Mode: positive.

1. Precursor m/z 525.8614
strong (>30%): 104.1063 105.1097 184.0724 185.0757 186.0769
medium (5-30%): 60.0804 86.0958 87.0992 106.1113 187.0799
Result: Fragments with one fitting formula: 104.1063 C5H14NO+, 86.0958 C5H12N+, 60.0804 C3H10N+. Formula: undetermined. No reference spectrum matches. Elutes at 13.3 min.

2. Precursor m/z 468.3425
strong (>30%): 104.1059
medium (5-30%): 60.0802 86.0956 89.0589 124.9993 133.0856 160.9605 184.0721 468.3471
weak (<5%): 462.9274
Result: Likely the lipid LPC O-15:0 (C23H50NO6P, [M+H]+). Estimated probability 0.84. Elutes at 13.3 min.
Peaks: m/z 184.0721 C5H15NO4P+ | m/z 124.9993 C2H6O4P+ | m/z 104.1059 C5H14NO+ | m/z 86.0956 C5H12N+ | m/z 60.0802 C3H10N+

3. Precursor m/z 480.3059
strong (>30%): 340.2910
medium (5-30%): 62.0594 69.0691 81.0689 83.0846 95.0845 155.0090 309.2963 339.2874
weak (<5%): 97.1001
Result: Composition C23H47NO7P+; not identified further. Elutes at 13.3 min.

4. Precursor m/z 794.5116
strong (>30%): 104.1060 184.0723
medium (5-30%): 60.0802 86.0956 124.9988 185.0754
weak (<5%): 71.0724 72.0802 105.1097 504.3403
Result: Fragments with one fitting formula: 104.1060 C5H14NO+, 86.0956 C5H12N+, 60.0802 C3H10N+. Formula: undetermined. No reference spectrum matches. Elutes at 13.3 min.

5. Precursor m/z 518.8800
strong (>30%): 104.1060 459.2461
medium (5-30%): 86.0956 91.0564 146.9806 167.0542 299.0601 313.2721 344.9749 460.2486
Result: Fragments with one fitting formula: 104.1060 C5H14NO+, 86.0956 C5H12N+. Formula: undetermined. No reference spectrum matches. Elutes at 13.3 min.

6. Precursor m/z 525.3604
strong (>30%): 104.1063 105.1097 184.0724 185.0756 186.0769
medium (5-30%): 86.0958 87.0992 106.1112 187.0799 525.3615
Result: Fragments with one fitting formula: 104.1063 C5H14NO+, 86.0958 C5H12N+. Formula: undetermined. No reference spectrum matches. Elutes at 13.3 min.

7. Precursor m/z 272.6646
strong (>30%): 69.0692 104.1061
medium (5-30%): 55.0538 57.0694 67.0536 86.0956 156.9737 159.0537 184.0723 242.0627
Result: Fragments with one fitting formula: 69.0692 C5H9+, 67.0536 C5H7+, 57.0694 C4H9+, 55.0538 C4H7+. Formula: undetermined. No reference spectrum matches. Elutes at 13.3 min.

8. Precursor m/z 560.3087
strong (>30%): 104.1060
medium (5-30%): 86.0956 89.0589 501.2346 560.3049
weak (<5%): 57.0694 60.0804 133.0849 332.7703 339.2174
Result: Likely the lipid LPC 18:1 (C26H52NO7P, [M+K]+). Estimated probability 0.88. Elutes at 13.3 min.
Peaks: m/z 560.3049 C26H52KNO7P+ precursor | m/z 501.2346 C23H43KO7P+ | m/z 104.1060 C5H14NO+ | m/z 86.0956 C5H12N+

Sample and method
Organism: Homo sapiens
Acquired on: Orbitrap Fusion Lumos
Preparation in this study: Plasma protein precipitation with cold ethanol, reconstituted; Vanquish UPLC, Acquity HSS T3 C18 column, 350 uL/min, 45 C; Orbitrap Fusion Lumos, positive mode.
Extract: cold ethanol protein precipitation
Method: C18 HSS T3, positive mode
Material: plasma (NIST SRM 1950)
Project: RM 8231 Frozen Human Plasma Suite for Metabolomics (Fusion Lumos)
